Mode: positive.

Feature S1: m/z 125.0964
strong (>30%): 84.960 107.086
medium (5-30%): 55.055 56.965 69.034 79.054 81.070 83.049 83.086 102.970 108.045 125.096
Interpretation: Mass differences fit H2O to 107.086, C3H6 to 83.049. C8H13O+; most likely C8H12O as [M+H]+. No structure assigned. Much of the strong signal is not assigned to this ion. tR 0.9 min.

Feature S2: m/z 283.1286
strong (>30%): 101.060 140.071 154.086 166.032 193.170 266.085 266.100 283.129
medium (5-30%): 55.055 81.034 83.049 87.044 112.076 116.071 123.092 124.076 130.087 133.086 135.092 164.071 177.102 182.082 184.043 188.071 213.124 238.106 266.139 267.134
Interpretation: Mass differences fit CH3NO to 238.106, C5H7NO3 to 154.086. Tentative composition C13H19N2O5+. This scan alone may not settle the call. (p = 0.81). tR 0.9 min.

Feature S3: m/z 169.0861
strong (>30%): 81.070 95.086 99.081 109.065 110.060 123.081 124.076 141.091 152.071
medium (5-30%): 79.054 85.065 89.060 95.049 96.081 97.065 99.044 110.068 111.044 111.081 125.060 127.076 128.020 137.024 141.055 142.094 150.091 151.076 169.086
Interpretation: Mass differences fit CO to 141.091, CH2O2 to 123.081, C2H4O2 to 109.065, C2H2O3 to 95.086. C9H13O3+; most likely C9H12O3 as [M+H]+. No structure assigned. (p = 0.81). tR 0.9 min.
Ranked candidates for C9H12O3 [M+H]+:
  Epoxyoxophorone, CC1(C)CC(=O)C2OC2(C)C1=O, p=0.07
  2-[(E)-but-2-en-2-yl]-3-(hydroxymethyl)-2H-furan-5-one, CC=C(C)C1OC(=O)C=C1CO, p=0.03
  3-acetyl-4-ethylidene-5-methyloxolan-2-one, CC=C1C(C)OC(=O)C1C(C)=O, p=0.03
  not listed, p=0.87

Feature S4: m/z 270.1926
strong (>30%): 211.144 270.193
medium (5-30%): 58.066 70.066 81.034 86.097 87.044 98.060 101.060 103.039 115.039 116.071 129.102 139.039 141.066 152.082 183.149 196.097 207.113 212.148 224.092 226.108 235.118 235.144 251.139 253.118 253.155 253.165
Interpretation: Mass differences fit NH3 to 253.165. Tentative composition C12H24N5O2+. (p = 0.58). tR 0.9 min.
Ranked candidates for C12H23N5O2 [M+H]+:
  cyclo(L-Leu-Arg), CC(C)CC1NC(=O)C(CCCNC(=N)N)NC1=O, p=0.29
  not listed, p=0.71

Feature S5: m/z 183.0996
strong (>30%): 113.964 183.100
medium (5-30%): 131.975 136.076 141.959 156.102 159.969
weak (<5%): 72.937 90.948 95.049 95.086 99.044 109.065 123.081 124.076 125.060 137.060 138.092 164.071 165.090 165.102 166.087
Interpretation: Reads as inorganic or metal-containing ion. (p = 0.80). tR 0.9 min.

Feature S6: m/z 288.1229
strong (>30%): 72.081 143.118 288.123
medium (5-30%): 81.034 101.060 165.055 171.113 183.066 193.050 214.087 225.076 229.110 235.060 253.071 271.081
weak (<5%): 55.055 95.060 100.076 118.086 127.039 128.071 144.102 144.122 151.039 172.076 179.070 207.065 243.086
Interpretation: Small ions: 171.113 C8H15N2O2+, 143.118 C7H15N2O+, 128.071 C6H10NO2+, 118.086 C5H12NO2+, 101.060 C5H9O2+, 81.034 C5H5O+, 72.081 C4H10N+, 55.055 C4H7+. No formula scored well. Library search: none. tR 1.0 min.

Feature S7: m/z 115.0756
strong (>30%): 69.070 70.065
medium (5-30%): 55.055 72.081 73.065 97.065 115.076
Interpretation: Mass differences fit C2H2O to 73.065, CH2O2 to 69.070. Small ions: 97.065 C6H9O+, 73.065 C4H9O+, 70.065 C4H8N+, 69.070 C5H9+, 55.055 C4H7+. No formula scored well. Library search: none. tR 0.9 min.

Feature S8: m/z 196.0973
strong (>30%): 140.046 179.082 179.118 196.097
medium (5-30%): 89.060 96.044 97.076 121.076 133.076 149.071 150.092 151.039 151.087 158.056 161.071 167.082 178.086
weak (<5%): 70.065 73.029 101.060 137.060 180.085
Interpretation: Tentative composition C10H14NO3+. Much of the strong signal is not assigned to this ion. tR 0.9 min.

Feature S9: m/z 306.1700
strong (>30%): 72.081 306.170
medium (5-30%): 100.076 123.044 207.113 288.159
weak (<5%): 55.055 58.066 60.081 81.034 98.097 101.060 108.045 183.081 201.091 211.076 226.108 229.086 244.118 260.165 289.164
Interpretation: Mass differences fit H2O to 288.159. Tentative composition C17H24NO4+. (p = 0.87). tR 0.9 min.

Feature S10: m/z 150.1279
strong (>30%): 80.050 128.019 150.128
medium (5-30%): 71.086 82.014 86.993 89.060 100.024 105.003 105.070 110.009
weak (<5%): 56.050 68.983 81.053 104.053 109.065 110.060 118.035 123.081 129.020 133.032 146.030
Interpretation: Tentative composition C10H16N+. Another ion of the same compound would help confirm this. tR 0.9 min.

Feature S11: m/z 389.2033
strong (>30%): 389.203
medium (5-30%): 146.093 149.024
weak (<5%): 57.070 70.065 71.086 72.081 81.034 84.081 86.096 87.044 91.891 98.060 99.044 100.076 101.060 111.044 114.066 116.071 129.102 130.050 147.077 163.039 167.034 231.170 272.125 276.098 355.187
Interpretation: Tentative composition C16H29N4O7+. (p = 0.70). tR 0.9 min.

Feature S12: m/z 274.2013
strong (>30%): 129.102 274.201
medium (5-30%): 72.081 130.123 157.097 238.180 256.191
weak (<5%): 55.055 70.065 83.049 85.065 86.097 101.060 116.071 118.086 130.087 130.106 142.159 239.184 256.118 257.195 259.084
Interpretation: Mass differences fit H2O to 256.191, 2 H2O to 238.180, C5H8O4 to 142.159. Tentative composition C14H28NO4+. (p = 0.51). tR 0.9 min.

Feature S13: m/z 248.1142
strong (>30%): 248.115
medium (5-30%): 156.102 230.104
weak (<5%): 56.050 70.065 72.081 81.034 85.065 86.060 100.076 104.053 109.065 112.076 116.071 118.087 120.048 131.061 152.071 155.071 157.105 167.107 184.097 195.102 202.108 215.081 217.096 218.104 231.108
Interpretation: Mass differences fit H2O to 230.104, CH2O2 to 202.108, C5H8O4 to 116.071, C6H8O6 to 72.081. Tentative composition C10H18NO6+. Another ion of the same compound would help confirm this. (p = 0.86). tR 0.9 min.

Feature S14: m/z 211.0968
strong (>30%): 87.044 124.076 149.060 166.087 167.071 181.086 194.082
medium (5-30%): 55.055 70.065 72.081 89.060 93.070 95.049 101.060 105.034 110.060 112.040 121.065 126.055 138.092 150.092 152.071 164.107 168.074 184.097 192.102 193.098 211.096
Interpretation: Mass differences fit CH2O to 181.086. C11H15O4+; most likely C11H14O4 as [M+H]+. No structure assigned. (p = 0.72). tR 0.9 min.

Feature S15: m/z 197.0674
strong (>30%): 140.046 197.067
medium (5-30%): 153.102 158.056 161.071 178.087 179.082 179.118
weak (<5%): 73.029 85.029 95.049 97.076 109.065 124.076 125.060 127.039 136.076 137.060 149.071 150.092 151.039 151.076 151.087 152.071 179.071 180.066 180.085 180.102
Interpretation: C7H9N4O3+; most likely C7H8N4O3 as [M+H]+. No structure assigned. tR 0.9 min.

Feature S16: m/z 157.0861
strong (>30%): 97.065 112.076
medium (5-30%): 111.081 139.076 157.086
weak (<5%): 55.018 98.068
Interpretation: Mass differences fit H2O to 139.076, CH2O2 to 111.081, C2H4O2 to 97.065. C8H13O3+; most likely C8H12O3 as [M+H]+. No structure assigned. Much of the strong signal is not assigned to this ion. tR 0.9 min.

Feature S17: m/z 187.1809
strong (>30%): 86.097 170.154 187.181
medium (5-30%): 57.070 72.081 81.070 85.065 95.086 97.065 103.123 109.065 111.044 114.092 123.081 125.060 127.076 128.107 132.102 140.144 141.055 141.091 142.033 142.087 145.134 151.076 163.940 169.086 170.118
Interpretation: Mass differences fit NH3 to 170.154, C3H6 to 145.134, C3H9N to 128.107. C10H23N2O+; most likely C10H22N2O as [M+H]+. No structure assigned. (p = 0.89). tR 0.8 min.
Ranked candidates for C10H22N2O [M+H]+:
  C5:0 Cadaverine, CCCCC(=O)NCCCCCN (in silico), p=0.11
  not listed, p=0.89

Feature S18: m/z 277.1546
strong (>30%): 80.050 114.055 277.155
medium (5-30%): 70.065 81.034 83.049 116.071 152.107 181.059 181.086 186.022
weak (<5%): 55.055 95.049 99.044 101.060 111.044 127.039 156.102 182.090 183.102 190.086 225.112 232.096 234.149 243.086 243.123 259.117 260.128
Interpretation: [M]+ of C15H21N2O3; best candidate, uncertain: O=C(O)C1CCCN1C(=O)CCCC[n+]1ccccc1. Likely class: Carboxylic acids and derivatives. This scan alone may not settle the call. (p = 0.61). tR 0.9 min.
Ranked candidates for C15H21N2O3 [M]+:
  O=C(O)C1CCCN1C(=O)CCCC[n+]1ccccc1, p=0.61
  not listed, p=0.39

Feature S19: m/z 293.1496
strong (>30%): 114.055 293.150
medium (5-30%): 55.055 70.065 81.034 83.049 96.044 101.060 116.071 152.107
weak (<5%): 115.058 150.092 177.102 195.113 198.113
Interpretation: Small ions: 152.107 C9H14NO+, 116.071 C5H10NO2+, 114.055 C5H8NO2+, 101.060 C5H9O2+, 96.044 C5H6NO+, 83.049 C5H7O+, 81.034 C5H5O+, 70.065 C4H8N+. Tentative formulas, best first: C15H21N2O4+ (88% of fragment height). Top candidate: [M+H]+ of C15H20N2O4. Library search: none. tR 0.9 min.

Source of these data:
Species: Homo sapiens
MS platform: Q Exactive
Study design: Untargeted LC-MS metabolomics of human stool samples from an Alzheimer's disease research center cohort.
This injection: material: stool
Dataset: U19 Stanford ADRC Samples
